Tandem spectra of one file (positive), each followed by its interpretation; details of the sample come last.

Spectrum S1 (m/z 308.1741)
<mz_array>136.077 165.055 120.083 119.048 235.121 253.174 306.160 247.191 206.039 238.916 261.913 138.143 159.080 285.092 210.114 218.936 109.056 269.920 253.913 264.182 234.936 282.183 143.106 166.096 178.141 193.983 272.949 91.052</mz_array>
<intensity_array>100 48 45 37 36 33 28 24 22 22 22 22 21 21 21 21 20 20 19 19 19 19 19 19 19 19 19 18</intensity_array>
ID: Losses from the precursor: CO2 to 264.182. Retention 3.1 min.

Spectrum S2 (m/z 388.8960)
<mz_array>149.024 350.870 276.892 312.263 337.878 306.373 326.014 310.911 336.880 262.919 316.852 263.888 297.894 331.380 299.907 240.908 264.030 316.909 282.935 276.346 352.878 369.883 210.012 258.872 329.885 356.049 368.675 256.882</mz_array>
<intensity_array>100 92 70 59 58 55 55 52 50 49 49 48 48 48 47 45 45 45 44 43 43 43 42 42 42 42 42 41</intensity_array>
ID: Likely inorganic or metal-containing ion. (p = 0.65). Retention 4.1 min.

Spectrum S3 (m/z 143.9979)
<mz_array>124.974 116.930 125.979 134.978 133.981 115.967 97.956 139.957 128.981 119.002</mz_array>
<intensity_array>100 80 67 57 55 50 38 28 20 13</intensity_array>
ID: Likely inorganic or metal-containing ion. (p = 0.65). Retention 2.7 min.

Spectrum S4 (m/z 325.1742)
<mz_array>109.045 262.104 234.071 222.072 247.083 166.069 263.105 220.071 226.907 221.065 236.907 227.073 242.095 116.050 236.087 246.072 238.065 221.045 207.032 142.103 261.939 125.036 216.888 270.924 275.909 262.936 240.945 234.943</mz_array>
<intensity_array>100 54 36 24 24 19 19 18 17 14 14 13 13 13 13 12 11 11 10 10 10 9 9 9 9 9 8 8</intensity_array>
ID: [M+H]+ of C20H21FN2O; best candidate, uncertain: Citalopram, CN(C)CCCC1(c2ccc(F)cc2)OCc2cc(C#N)ccc21. Retention 4.2 min.

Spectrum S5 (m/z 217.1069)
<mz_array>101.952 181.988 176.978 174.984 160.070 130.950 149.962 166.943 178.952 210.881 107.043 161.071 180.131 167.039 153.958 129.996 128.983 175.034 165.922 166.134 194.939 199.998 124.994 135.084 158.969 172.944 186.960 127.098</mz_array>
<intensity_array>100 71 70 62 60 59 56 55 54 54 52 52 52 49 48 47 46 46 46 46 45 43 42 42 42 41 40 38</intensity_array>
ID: No confident match or formula. Retention 4.3 min.

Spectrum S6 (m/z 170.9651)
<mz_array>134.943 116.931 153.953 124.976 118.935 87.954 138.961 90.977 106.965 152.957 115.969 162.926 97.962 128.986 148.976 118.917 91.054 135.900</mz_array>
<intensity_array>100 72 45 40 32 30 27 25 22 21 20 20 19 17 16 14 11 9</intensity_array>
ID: Likely inorganic or metal-containing ion. (p = 0.65). Retention 3.8 min.

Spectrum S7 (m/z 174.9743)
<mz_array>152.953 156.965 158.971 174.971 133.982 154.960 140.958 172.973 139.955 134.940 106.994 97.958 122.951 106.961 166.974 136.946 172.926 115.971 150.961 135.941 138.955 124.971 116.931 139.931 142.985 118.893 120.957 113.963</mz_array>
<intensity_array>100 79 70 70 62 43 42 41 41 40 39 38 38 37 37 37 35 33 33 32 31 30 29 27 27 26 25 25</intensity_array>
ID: Likely inorganic or metal-containing ion. (p = 0.65). Retention 3.8 min.

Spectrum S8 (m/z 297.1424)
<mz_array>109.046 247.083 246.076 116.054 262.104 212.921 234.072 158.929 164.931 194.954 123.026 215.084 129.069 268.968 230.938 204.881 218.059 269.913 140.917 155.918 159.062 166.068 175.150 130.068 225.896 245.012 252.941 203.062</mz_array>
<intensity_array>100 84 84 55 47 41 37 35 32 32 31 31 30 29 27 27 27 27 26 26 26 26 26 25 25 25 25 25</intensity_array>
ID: [M+H]+ of C18H17FN2O; best candidate, uncertain: Didesmethyl-citalopram, N#Cc1ccc2c(c1)COC2(CCCN)c1ccc(F)cc1. Much of the strong signal is not assigned to this ion. Retention 4.1 min.

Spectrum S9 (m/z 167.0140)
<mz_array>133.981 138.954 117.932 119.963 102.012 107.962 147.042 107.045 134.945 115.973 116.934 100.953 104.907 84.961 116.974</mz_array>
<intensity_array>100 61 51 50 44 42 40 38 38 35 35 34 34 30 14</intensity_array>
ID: Likely inorganic or metal-containing ion. (p = 0.65). Retention 2.5 min.

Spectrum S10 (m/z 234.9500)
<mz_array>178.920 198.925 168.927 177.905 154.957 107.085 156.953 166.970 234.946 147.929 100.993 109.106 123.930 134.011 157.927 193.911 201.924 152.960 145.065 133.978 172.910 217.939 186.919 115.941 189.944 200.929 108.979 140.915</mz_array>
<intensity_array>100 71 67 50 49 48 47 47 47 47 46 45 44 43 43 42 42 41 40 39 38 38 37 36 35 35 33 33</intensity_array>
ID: Likely inorganic or metal-containing ion. (p = 0.65). Retention 2.4 min.

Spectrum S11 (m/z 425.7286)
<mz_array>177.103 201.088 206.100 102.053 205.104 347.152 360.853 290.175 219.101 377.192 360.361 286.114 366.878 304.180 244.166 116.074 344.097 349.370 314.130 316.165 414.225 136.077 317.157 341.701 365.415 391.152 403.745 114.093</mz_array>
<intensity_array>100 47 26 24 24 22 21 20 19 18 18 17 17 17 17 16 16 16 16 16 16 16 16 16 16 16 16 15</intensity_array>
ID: Not annotated. Retention 2.9 min.

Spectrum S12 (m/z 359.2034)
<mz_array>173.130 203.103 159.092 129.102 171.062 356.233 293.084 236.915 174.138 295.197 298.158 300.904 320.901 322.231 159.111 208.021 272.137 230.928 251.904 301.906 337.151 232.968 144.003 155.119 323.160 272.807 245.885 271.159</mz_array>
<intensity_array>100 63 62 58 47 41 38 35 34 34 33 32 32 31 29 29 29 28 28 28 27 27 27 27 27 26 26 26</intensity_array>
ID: Unassigned. Retention 3.1 min.

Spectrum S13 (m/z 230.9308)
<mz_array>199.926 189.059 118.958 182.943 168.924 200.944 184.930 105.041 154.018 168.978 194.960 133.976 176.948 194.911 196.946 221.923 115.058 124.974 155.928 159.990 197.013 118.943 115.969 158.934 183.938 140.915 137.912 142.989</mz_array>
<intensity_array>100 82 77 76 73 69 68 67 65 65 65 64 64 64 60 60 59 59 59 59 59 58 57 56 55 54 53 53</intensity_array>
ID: Likely inorganic or metal-containing ion. (p = 0.65). Retention 2.3 min.

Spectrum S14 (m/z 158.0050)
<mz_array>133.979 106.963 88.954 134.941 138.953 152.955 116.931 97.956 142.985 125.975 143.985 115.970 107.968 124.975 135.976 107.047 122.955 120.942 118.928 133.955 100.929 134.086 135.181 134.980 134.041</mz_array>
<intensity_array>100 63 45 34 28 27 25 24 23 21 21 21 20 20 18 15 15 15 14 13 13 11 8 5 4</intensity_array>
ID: Likely inorganic or metal-containing ion. (p = 0.80). Retention 2.3 min.

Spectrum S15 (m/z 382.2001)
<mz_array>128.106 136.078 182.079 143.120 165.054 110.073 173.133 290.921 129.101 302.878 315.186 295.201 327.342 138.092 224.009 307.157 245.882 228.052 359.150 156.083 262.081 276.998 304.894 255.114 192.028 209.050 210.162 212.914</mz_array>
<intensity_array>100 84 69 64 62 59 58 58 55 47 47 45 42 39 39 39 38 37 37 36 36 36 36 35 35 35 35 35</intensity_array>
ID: Best ion formula, uncertain: C18H28N3O6+. This scan alone may not settle the call. Much of the strong signal is not assigned to this ion. Retention 2.8 min.

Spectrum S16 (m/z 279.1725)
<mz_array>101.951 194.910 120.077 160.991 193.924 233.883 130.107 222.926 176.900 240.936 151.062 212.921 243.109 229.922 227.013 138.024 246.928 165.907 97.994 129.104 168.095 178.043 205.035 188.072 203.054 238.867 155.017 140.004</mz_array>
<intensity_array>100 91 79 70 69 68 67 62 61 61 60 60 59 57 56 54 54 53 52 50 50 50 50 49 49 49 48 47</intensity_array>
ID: Best ion formula, uncertain: C15H23N2O3+. This scan alone may not settle the call. Much of the strong signal is not assigned to this ion. Retention 3.1 min.

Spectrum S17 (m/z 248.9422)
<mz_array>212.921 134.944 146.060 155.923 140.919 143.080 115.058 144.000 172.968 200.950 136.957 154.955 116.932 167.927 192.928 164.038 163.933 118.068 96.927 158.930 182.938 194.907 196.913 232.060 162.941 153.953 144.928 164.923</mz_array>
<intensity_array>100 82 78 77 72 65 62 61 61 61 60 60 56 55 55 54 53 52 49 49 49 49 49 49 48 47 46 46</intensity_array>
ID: Likely inorganic or metal-containing ion. (p = 0.65). Retention 2.3 min.

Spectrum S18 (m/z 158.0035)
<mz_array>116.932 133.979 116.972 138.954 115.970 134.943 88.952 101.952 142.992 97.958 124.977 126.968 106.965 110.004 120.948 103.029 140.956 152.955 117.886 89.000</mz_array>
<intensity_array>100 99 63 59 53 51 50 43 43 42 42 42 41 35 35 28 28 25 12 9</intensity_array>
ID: Likely inorganic or metal-containing ion. (p = 0.65). Retention 4.2 min.

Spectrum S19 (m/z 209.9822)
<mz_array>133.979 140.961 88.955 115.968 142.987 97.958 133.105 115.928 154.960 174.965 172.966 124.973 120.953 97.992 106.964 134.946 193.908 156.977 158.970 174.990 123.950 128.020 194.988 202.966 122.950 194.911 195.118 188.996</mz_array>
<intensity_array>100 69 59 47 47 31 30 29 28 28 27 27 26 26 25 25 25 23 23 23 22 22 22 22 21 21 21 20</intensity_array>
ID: Likely inorganic or metal-containing ion. (p = 0.65). Retention 4.1 min.

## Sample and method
Organism: Homo sapiens
Mass spectrometer: maXis
Preparation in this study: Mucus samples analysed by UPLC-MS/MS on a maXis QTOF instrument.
Material: lung mucus (sputum)
Data set: CF sinusitis samples
